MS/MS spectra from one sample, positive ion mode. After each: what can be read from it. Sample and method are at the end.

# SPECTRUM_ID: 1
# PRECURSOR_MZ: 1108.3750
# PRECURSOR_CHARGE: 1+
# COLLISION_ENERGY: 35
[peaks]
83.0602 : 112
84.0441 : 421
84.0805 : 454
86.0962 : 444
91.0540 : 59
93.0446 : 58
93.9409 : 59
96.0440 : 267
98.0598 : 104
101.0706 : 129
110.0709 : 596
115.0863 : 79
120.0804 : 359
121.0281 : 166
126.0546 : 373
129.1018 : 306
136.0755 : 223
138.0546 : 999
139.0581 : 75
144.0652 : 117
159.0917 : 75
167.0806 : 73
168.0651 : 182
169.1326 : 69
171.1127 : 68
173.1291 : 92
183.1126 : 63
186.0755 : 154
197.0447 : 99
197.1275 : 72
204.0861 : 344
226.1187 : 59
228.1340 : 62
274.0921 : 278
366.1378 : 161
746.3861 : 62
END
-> Small ions: 138.0546 C7H8NO2+, 110.0709 C5H8N3+, 86.0962 C5H12N+, 84.0805 C5H10N+, 84.0441 C4H6NO+. Possible markers: 110.0709 (histidine immonium), 86.0962 (leucine or isoleucine immonium), 84.0805 (lysine or pipecolate immonium). No confident formula. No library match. Elutes at 457 s.

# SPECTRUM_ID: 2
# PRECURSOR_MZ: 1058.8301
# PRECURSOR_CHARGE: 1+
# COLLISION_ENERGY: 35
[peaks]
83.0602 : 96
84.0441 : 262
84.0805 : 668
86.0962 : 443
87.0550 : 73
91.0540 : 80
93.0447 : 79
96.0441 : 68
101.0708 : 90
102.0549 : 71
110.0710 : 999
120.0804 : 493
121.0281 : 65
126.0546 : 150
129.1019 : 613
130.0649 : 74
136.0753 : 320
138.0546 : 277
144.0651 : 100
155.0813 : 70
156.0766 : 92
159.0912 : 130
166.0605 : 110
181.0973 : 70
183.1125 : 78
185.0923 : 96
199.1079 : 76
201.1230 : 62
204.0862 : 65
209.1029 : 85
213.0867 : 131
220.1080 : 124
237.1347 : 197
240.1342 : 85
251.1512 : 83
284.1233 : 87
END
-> Small ions: 129.1019 C6H13N2O+, 120.0804 C8H10N+, 110.0710 C5H8N3+, 86.0962 C5H12N+, 84.0805 C5H10N+. Possible markers: 120.0804 (phenylalanine immonium), 110.0710 (histidine immonium), 86.0962 (leucine or isoleucine immonium). No confident formula. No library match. Elutes at 458 s.

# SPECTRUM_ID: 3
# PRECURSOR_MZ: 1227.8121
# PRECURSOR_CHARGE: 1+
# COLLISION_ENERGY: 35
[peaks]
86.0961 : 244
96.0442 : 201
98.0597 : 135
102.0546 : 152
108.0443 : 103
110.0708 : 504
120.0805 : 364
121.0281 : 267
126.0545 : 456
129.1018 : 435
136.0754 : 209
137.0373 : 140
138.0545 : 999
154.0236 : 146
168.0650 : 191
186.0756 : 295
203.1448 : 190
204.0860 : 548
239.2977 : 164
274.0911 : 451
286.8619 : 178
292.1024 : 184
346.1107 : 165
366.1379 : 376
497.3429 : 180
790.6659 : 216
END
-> Small ions: 138.0545 C7H8NO2+, 129.1018 C6H13N2O+, 126.0545 C6H8NO2+, 120.0805 C8H10N+, 110.0708 C5H8N3+. Possible markers: 120.0805 (phenylalanine immonium), 110.0708 (histidine immonium). No confident formula. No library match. Elutes at 458 s.

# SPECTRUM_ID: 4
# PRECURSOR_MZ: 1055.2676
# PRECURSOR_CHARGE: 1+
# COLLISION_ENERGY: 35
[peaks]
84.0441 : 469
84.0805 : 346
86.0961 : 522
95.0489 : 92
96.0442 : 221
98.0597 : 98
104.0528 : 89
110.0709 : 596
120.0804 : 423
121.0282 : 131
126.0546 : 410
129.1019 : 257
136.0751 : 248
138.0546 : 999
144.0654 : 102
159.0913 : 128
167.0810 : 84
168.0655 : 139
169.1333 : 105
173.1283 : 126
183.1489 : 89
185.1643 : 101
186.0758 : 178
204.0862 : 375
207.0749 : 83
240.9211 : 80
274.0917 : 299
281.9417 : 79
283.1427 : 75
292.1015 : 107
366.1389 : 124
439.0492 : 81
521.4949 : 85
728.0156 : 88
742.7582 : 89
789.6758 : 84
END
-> Small ions: 138.0546 C7H8NO2+, 120.0804 C8H10N+, 110.0709 C5H8N3+, 86.0961 C5H12N+, 84.0441 C4H6NO+. Possible markers: 120.0804 (phenylalanine immonium), 110.0709 (histidine immonium), 86.0961 (leucine or isoleucine immonium). No confident formula. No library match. Elutes at 458 s.

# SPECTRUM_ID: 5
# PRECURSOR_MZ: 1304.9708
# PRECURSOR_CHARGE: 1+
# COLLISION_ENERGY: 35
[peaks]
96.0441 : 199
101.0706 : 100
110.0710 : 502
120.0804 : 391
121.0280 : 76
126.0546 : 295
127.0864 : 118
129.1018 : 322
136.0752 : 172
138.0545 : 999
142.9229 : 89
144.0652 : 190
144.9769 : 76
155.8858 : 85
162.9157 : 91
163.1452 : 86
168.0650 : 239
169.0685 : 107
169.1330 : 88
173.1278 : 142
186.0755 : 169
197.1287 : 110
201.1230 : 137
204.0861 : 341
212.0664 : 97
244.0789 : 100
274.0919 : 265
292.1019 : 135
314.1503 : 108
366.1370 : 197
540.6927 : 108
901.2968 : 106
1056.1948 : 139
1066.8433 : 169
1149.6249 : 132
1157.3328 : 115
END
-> Small ions: 138.0545 C7H8NO2+, 129.1018 C6H13N2O+, 126.0546 C6H8NO2+, 120.0804 C8H10N+, 110.0710 C5H8N3+. Possible markers: 120.0804 (phenylalanine immonium), 110.0710 (histidine immonium). No confident formula. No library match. Elutes at 459 s.

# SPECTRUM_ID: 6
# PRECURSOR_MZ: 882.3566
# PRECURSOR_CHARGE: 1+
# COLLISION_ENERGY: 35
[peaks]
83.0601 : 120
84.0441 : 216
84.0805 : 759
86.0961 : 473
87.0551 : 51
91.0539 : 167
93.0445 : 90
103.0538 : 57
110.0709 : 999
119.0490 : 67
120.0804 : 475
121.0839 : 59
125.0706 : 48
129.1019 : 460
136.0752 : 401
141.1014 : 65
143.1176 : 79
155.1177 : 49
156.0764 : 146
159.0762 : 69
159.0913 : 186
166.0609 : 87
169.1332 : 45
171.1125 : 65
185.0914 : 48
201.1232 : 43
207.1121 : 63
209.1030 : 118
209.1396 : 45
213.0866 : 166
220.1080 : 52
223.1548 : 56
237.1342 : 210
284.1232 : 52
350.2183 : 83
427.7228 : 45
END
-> Small ions: 129.1019 C6H13N2O+, 120.0804 C8H10N+, 110.0709 C5H8N3+, 86.0961 C5H12N+, 84.0805 C5H10N+. Possible markers: 120.0804 (phenylalanine immonium), 110.0709 (histidine immonium), 86.0961 (leucine or isoleucine immonium). No confident formula. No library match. Elutes at 460 s.

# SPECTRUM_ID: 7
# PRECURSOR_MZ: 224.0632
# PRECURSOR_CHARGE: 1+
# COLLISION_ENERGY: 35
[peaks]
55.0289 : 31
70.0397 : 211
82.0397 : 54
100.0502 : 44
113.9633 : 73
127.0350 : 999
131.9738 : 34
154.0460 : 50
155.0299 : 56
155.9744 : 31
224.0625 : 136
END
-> Peaks explained: 155.0299 C8H5F2O+, 154.0460 C8H6F2N+, 127.0350 C7H5F2+, 82.0397 C3H4N3+. Tentatively 1-(2,4-difluorophenyl)-2-(1,2,4-triazol-1-yl)ethanone, O=C(Cn1cncn1)c1ccc(F)cc1F or a related isomer (C10H7F2N3O, [M+H]+). Class: Organooxygen compounds. Elutes at 460 s.
Ranked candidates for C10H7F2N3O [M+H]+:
- 1-(2,4-difluorophenyl)-2-(1,2,4-triazol-1-yl)ethanone, O=C(Cn1cncn1)c1ccc(F)cc1F: 0.28
- 1-(2,5-difluorophenyl)-2-(1,2,4-triazol-1-yl)ethanone, O=C(Cn1cncn1)c1cc(F)ccc1F: 0.10
- none of these: 0.62

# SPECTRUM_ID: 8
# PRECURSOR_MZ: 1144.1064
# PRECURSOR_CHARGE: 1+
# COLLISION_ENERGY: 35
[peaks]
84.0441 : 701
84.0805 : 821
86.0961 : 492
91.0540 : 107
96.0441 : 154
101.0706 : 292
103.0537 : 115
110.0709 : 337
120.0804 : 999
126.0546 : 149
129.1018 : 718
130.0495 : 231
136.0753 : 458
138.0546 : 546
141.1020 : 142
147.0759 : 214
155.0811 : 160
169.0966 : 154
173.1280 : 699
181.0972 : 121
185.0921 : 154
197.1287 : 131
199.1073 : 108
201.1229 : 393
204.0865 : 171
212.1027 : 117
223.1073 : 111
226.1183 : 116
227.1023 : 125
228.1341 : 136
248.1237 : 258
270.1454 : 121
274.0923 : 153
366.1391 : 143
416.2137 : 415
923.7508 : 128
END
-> Small ions: 173.1280 C8H17N2O2+, 129.1018 C6H13N2O+, 120.0804 C8H10N+, 84.0805 C5H10N+, 84.0441 C4H6NO+. Possible markers: 120.0804 (phenylalanine immonium), 84.0805 (lysine or pipecolate immonium), 84.0441 (glutamate or glutamine fragment). No confident formula. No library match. Elutes at 461 s.

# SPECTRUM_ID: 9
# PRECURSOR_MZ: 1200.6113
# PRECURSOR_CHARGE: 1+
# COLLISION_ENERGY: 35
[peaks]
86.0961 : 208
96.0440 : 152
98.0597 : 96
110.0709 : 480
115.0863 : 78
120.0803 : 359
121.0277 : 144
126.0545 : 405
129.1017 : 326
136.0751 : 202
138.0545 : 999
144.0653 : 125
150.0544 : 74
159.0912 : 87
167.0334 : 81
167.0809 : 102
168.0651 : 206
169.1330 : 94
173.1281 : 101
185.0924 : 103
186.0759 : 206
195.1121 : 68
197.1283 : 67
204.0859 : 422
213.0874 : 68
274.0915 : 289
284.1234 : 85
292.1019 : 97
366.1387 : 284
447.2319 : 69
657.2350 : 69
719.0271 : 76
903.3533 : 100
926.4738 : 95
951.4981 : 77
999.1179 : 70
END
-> Small ions: 138.0545 C7H8NO2+, 129.1017 C6H13N2O+, 126.0545 C6H8NO2+, 120.0803 C8H10N+, 110.0709 C5H8N3+. Possible markers: 120.0803 (phenylalanine immonium), 110.0709 (histidine immonium). No confident formula. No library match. Elutes at 464 s.

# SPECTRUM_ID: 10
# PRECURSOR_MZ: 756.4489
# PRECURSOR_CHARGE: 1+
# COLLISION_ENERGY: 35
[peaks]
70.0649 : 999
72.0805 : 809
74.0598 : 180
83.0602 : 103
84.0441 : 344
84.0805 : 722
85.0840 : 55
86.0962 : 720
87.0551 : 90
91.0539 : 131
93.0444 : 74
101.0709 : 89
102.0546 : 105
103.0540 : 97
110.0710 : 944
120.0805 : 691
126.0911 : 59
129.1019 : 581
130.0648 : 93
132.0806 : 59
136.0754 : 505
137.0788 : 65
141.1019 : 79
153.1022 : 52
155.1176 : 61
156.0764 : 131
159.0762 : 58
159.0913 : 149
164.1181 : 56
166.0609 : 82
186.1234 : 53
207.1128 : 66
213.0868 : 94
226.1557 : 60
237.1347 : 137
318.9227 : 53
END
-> Small ions: 110.0710 C5H8N3+, 86.0962 C5H12N+, 84.0805 C5H10N+, 72.0805 C4H10N+, 70.0649 C4H8N+. Possible markers: 110.0710 (histidine immonium), 86.0962 (leucine or isoleucine immonium), 84.0805 (lysine or pipecolate immonium). No confident formula. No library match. Elutes at 464 s.

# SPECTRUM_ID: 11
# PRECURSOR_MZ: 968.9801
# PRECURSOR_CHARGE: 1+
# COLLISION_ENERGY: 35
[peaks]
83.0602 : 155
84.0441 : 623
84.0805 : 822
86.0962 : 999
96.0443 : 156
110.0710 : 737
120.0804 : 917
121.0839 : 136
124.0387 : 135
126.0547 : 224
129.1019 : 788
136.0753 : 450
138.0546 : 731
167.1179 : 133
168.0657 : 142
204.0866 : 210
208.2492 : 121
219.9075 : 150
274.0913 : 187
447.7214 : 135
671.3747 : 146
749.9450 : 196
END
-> Small ions: 129.1019 C6H13N2O+, 120.0804 C8H10N+, 110.0710 C5H8N3+, 86.0962 C5H12N+, 84.0805 C5H10N+. Possible markers: 120.0804 (phenylalanine immonium), 110.0710 (histidine immonium), 86.0962 (leucine or isoleucine immonium). No confident formula. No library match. Elutes at 464 s.

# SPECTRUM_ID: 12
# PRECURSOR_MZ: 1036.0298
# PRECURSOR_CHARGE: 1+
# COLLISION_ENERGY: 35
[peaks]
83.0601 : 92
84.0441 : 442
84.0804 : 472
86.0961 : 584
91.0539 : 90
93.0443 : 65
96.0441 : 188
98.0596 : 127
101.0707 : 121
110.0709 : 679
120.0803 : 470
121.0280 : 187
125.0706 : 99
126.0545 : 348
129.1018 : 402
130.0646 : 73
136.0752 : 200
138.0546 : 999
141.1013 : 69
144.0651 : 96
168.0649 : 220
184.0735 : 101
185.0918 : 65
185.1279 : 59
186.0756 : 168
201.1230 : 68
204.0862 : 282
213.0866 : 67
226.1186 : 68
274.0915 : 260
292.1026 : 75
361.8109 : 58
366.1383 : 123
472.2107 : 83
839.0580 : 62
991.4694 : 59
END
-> Small ions: 138.0546 C7H8NO2+, 120.0803 C8H10N+, 110.0709 C5H8N3+, 86.0961 C5H12N+, 84.0804 C5H10N+. Possible markers: 120.0803 (phenylalanine immonium), 110.0709 (histidine immonium), 84.0804 (lysine or pipecolate immonium). No confident formula. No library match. Elutes at 465 s.

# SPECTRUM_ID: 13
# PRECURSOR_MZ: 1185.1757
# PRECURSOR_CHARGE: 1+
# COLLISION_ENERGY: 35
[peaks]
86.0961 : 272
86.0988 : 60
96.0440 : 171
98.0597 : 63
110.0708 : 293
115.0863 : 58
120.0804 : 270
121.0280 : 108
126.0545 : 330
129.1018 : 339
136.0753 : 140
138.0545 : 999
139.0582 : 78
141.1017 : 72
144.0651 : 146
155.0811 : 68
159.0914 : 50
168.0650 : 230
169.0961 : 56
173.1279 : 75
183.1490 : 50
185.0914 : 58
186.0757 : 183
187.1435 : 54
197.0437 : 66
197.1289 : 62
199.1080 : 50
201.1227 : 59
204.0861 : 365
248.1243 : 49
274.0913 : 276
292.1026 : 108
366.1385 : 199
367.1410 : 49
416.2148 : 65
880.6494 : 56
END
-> Small ions: 138.0545 C7H8NO2+, 129.1018 C6H13N2O+, 126.0545 C6H8NO2+, 110.0708 C5H8N3+, 86.0961 C5H12N+. Possible markers: 110.0708 (histidine immonium), 86.0961 (leucine or isoleucine immonium). No confident formula. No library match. Elutes at 465 s.

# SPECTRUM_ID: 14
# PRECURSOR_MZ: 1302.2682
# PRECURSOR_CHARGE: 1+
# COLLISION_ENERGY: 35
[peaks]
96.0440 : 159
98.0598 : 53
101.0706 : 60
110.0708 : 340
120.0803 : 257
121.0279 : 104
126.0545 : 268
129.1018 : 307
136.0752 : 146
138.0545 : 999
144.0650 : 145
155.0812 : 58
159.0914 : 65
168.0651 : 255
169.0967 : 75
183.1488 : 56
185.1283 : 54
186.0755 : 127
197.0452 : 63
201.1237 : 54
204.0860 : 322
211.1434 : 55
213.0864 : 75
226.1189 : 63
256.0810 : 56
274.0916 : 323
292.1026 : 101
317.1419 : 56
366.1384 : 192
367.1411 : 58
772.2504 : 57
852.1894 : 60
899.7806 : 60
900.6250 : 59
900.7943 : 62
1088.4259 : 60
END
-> Small ions: 138.0545 C7H8NO2+, 129.1018 C6H13N2O+, 126.0545 C6H8NO2+, 120.0803 C8H10N+, 110.0708 C5H8N3+. Possible markers: 120.0803 (phenylalanine immonium), 110.0708 (histidine immonium). No confident formula. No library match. Elutes at 466 s.

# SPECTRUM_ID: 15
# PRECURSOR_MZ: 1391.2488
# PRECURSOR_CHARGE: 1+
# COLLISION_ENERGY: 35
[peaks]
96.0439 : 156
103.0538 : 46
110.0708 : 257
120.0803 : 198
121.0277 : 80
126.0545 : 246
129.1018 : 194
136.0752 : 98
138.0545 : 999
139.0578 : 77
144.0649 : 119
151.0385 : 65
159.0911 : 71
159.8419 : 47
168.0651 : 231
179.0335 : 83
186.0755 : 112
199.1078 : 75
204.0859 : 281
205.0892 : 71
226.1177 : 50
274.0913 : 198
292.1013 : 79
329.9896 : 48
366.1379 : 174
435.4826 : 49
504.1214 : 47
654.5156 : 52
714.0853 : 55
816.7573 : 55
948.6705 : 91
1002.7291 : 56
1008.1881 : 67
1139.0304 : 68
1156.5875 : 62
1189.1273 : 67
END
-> Small ions: 168.0651 C8H10NO3+, 138.0545 C7H8NO2+, 126.0545 C6H8NO2+, 120.0803 C8H10N+, 110.0708 C5H8N3+. Possible markers: 120.0803 (phenylalanine immonium), 110.0708 (histidine immonium). No confident formula. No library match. Elutes at 466 s.

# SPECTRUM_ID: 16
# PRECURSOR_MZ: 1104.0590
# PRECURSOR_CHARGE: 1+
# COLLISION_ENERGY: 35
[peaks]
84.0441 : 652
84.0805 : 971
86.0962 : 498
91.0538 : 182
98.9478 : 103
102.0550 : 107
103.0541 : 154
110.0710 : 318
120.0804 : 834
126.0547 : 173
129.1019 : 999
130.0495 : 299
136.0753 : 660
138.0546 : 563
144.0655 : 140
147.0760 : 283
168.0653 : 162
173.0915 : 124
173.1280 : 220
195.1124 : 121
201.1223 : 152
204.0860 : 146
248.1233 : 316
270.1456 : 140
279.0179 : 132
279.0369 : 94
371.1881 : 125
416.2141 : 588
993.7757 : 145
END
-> Small ions: 136.0753 C8H10NO+, 129.1019 C6H13N2O+, 120.0804 C8H10N+, 84.0805 C5H10N+, 84.0441 C4H6NO+. Possible markers: 136.0753 (tyrosine immonium), 120.0804 (phenylalanine immonium), 84.0805 (lysine or pipecolate immonium). No confident formula. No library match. The spectrum may be mixed. Elutes at 467 s.

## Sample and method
Organism or sample type: Homo sapiens
Instrument: Thermo Orbitrap Fusion Lumos Tribrid
Study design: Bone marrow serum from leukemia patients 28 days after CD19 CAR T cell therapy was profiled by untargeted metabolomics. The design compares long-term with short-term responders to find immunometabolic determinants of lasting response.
Time: day 28 after CAR T infusion
Material: bone marrow serum
Method: reversed-phase positive
Treatment: CD19 CAR T cell therapy
Clinical group: leukemia, short-term responder to CD19 CAR T therapy
Project: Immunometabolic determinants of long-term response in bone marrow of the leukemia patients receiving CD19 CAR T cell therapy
